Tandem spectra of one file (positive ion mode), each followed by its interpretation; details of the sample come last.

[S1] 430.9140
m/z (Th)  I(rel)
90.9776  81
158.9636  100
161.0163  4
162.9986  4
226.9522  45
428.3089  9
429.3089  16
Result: Reads as salt cluster ion (C6H6O12Na7+). (p = 0.84). Eluted at 688 s.

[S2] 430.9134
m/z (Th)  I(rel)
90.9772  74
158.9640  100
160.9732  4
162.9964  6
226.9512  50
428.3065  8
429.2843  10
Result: Reads as salt cluster ion (C6H6O12Na7+). (p = 0.84). Eluted at 719 s.

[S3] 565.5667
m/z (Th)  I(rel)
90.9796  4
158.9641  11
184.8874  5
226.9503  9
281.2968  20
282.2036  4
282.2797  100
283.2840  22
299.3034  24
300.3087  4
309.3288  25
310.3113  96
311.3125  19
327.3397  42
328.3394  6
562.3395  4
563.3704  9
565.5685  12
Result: [M+H]+ of C36H72N2O2; probably N-[2-(hexadecanoylamino)ethyl]octadecanamide, CCCCCCCCCCCCCCCCCC(=O)NCCNC(=O)CCCCCCCCCCCCCCC or a near isomer. Class: Fatty Acyls. This scan alone may not settle the call. (p = 0.73). Eluted at 616 s.
Chance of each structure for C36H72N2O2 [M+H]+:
N-[2-(hexadecanoylamino)ethyl]octadecanamide, CCCCCCCCCCCCCCCCCC(=O)NCCNC(=O)CCCCCCCCCCCCCCC, p=0.73
other, p=0.27
Assigned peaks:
565.5685 = precursor
310.3113 = C20H40NO+
282.2797 = C18H36NO+

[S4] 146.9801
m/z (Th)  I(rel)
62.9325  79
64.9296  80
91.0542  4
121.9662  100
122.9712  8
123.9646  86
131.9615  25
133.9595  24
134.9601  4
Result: Reads as inorganic or metal-containing ion. (p = 0.80). Eluted at 732 s.

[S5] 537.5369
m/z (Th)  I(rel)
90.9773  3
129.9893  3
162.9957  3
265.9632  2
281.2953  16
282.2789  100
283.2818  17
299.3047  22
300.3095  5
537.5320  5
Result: [M+H]+ of C34H68N2O2; a weak lead is N-[2-(hexadecanoylamino)ethyl]hexadecanamide, CCCCCCCCCCCCCCCC(=O)NCCNC(=O)CCCCCCCCCCCCCCC or something close to it. Class: Fatty Acyls. (p = 0.68). Eluted at 703 s.
Chance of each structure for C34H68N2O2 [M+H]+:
N-[2-(hexadecanoylamino)ethyl]hexadecanamide, CCCCCCCCCCCCCCCC(=O)NCCNC(=O)CCCCCCCCCCCCCCC, p=0.68
other, p=0.32
Assigned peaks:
537.5320 = precursor
299.3047 = C18H39N2O+
282.2789 = C18H36NO+
281.2953 = C18H37N2+

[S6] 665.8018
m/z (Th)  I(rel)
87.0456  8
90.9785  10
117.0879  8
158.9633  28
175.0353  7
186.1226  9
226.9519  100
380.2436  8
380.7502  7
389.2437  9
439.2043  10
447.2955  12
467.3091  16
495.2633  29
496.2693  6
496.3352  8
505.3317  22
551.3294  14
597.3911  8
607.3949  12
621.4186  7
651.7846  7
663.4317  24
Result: Reads as inorganic or metal-containing ion. This scan alone may not settle the call. (p = 0.78). Eluted at 694 s.

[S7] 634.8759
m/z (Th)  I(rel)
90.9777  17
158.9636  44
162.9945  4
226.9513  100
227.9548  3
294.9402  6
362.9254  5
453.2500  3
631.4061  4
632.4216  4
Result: Reads as inorganic or metal-containing ion. (p = 0.80). Eluted at 716 s.

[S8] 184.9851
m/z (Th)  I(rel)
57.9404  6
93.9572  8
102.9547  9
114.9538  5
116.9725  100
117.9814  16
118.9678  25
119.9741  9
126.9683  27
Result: Reads as inorganic or metal-containing ion. (p = 0.80). Eluted at 696 s.

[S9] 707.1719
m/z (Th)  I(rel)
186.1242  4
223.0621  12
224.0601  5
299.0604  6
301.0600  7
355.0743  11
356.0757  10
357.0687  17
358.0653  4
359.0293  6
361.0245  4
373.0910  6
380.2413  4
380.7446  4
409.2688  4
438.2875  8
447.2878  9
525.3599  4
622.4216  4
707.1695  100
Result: Reads as siloxane background ion. This scan alone may not settle the call. (p = 0.93). Eluted at 585 s.

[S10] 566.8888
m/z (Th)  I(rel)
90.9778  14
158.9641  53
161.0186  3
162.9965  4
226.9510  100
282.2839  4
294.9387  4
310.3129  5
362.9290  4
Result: Reads as inorganic or metal-containing ion. (p = 0.80). Eluted at 719 s.

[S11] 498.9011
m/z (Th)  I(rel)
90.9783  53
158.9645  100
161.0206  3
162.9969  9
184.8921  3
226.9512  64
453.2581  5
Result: Reads as salt cluster ion (C7H3O10F6Na6+). (p = 0.96). Eluted at 710 s.

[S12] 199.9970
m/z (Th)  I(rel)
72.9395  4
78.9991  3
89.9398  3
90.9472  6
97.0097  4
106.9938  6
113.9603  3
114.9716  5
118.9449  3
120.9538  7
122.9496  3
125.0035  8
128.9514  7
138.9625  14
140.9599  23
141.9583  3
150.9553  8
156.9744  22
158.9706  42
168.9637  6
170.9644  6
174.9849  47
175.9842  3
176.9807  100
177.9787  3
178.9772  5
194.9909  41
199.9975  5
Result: Reads as inorganic or metal-containing ion. (p = 0.80). Eluted at 752 s.

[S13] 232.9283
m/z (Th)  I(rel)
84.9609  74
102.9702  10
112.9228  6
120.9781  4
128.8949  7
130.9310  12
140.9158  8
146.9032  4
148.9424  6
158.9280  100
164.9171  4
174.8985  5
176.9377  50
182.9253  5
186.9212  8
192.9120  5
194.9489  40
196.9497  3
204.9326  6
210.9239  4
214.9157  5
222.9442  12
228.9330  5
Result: Reads as inorganic or metal-containing ion. (p = 0.80). Eluted at 739 s.

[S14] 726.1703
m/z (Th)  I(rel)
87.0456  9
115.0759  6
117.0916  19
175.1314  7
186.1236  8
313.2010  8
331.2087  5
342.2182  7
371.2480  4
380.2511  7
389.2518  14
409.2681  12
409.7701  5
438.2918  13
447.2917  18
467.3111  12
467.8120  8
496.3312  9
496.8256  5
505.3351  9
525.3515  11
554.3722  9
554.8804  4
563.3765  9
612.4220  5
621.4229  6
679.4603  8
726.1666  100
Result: By mass alone: 117.0916 C6H13O2+, 115.0759 C6H11O2+. Formula: undetermined. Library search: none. Eluted at 624 s.

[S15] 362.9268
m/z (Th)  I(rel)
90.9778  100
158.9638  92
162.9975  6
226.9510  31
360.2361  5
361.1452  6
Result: Reads as inorganic or metal-containing ion. (p = 0.80). Eluted at 711 s.

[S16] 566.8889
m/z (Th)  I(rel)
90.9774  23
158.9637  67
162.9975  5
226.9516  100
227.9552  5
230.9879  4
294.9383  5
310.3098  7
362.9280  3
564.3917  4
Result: Reads as inorganic or metal-containing ion. (p = 0.80). Eluted at 689 s.

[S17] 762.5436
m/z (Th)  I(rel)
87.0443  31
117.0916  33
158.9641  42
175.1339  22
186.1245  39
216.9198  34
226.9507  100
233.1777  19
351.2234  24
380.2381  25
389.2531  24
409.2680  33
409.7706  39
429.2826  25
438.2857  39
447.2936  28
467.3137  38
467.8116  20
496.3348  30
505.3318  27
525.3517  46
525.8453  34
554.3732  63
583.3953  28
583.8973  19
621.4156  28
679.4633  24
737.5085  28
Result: By mass alone: 117.0916 C6H13O2+, 87.0443 C4H7O2+. Formula: undetermined. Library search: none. Eluted at 688 s.

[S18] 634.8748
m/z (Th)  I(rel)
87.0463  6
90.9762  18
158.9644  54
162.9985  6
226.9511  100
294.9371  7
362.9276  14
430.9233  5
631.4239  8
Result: Reads as inorganic or metal-containing ion. (p = 0.80). Eluted at 681 s.

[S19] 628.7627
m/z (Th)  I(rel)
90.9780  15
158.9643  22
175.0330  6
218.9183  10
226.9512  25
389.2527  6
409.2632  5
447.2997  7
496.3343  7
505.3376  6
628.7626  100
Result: Reads as inorganic or metal-containing ion. (p = 0.80). Eluted at 663 s.

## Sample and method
Species: Mus musculus
Instrument: maXis
Preparation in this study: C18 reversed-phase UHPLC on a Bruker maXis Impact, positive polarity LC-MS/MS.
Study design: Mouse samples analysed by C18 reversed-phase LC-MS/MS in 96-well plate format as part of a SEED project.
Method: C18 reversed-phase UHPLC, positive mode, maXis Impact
Data set: SEED - select analysis files
Repository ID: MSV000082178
